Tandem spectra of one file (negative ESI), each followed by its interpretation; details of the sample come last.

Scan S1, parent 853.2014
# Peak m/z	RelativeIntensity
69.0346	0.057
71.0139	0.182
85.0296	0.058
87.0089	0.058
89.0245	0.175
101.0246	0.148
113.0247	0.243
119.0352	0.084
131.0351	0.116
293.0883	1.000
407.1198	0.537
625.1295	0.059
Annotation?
By mass alone: 113.0247 C5H5O3-, 101.0246 C4H5O3-, 89.0245 C3H5O3-, 87.0089 C3H3O3-, 85.0296 C4H5O2-, 71.0139 C3H3O2-, 69.0346 C4H5O-. Energy setting: 27.5.

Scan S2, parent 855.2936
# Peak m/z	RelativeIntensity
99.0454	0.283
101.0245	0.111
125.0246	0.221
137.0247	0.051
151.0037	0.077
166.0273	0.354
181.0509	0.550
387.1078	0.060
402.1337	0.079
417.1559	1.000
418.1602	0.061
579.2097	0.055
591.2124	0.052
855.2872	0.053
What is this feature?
C39H51O21-; most likely C39H54O22 as [M-H-H2O]-. No structure assigned. Confidence 0.78. Energy setting: 27.5.
Assigned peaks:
855.2872 C39H51O21- (precursor)
591.2124 C22H39O18-
579.2097 C28H35O13-
417.1559 C22H25O8-
387.1078 C20H19O8-
181.0509 C9H9O4-
166.0273 C8H6O4-•
137.0247 C7H5O3-
125.0246 C6H5O3-
101.0245 C4H5O3-
99.0454 C5H7O2-

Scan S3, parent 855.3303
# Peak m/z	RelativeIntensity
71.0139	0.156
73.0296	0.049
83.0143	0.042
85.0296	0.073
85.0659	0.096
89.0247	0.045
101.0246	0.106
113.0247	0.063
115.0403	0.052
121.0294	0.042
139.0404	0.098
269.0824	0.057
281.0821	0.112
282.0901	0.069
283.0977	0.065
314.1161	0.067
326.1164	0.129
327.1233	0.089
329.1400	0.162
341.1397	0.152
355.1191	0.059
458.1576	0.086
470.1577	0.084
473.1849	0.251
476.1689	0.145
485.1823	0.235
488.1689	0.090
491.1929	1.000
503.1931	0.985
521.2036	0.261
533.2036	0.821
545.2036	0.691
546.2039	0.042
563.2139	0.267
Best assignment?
Best ion formula, uncertain: C40H55O20-. Confidence 0.57. Energy setting: 27.5.
Assigned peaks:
563.2139 C28H35O12-
545.2036 C28H33O11-
533.2036 C27H33O11-
521.2036 C26H33O11-
503.1931 C26H31O10-
491.1929 C25H31O10-
485.1823 C26H29O9-
476.1689 C24H28O10-•
355.1191 C20H19O6-
341.1397 C20H21O5-
329.1400 C19H21O5-
327.1233 C19H19O5-
326.1164 C19H18O5-•
283.0977 C17H15O4-
281.0821 C17H13O4-
269.0824 C16H13O4-
139.0404 C7H7O3-
121.0294 C7H5O2-
115.0403 C5H7O3-
113.0247 C5H5O3-
101.0246 C4H5O3-
89.0247 C3H5O3-
85.0659 C5H9O-
85.0296 C4H5O2-
83.0143 C4H3O2-
73.0296 C3H5O2-
71.0139 C3H3O2-

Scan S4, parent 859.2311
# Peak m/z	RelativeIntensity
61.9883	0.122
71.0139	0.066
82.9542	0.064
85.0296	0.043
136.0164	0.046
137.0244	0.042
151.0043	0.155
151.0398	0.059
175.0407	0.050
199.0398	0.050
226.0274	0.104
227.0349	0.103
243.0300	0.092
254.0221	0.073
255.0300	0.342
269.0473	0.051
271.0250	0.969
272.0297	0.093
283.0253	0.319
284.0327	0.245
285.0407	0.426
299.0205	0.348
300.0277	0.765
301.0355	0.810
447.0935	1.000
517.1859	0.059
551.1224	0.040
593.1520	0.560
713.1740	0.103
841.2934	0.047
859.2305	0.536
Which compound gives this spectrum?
Best ion formula, uncertain: C40H43O21-. Confidence 0.84. Energy setting: 27.5.
Assigned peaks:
859.2305 C40H43O21- (precursor)
713.1740 C34H33O17-
593.1520 C27H29O15-
551.1224 C28H23O12-
517.1859 C30H29O8-
447.0935 C21H19O11-
301.0355 C15H9O7-
300.0277 C15H8O7-•
285.0407 C15H9O6-
284.0327 C15H8O6-•
243.0300 C13H7O5-
227.0349 C13H7O4-
199.0398 C12H7O3-
175.0407 C10H7O3-
151.0398 C8H7O3-
137.0244 C7H5O3-
85.0296 C4H5O2-
71.0139 C3H3O2-

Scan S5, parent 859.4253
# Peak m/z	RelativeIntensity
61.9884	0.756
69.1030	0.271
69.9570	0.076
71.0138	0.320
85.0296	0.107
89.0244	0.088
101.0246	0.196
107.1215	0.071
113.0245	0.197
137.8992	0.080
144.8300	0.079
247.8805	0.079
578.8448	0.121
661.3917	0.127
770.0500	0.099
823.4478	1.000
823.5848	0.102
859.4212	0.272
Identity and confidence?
Neutral losses: HCl to 823.4478. By mass alone: 113.0245 C5H5O3-, 101.0246 C4H5O3-, 89.0244 C3H5O3-, 85.0296 C4H5O2-, 71.0138 C3H3O2-. Energy setting: 27.5.

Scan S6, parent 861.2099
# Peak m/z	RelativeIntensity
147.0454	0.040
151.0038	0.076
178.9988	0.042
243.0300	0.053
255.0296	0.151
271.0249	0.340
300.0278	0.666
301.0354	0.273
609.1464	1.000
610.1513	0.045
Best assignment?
C39H41O22-; most likely C38H40O20 as [M+HCOO]-. No structure assigned. Likely class: Flavonoids. Confidence 0.74. Energy setting: 27.5.
Assigned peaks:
609.1464 C27H29O16-
301.0354 C15H9O7-
300.0278 C15H8O7-•
243.0300 C13H7O5-
147.0454 C9H7O2-

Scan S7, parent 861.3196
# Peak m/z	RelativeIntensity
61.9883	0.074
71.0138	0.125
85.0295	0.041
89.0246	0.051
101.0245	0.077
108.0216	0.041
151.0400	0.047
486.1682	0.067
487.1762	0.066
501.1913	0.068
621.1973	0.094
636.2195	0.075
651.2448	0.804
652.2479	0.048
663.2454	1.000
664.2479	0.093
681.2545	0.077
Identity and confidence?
By mass alone: 101.0245 C4H5O3-, 89.0246 C3H5O3-, 71.0138 C3H3O2-. Energy setting: 27.5.

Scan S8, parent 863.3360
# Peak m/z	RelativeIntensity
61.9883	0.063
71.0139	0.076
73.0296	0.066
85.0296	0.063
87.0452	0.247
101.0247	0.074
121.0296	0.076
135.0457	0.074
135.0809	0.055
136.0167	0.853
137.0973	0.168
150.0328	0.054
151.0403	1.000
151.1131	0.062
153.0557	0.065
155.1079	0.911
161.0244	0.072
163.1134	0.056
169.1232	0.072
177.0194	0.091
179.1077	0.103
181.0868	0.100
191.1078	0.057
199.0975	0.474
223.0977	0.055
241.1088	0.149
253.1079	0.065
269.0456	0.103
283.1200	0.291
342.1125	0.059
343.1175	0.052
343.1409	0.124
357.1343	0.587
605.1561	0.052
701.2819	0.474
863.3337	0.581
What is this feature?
Neutral losses: C6H10O5 to 701.2819. By mass alone: 163.1134 C11H15O-, 155.1079 C9H15O2-, 151.1131 C10H15O-, 137.0973 C9H13O-, 101.0247 C4H5O3-, 87.0452 C4H7O2-, 85.0296 C4H5O2-, 73.0296 C3H5O2-, 71.0139 C3H3O2-. Energy setting: 27.5.

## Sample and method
Source given for the study: Clematis chinensis
Mass spectrometer: Q Exactive
Title: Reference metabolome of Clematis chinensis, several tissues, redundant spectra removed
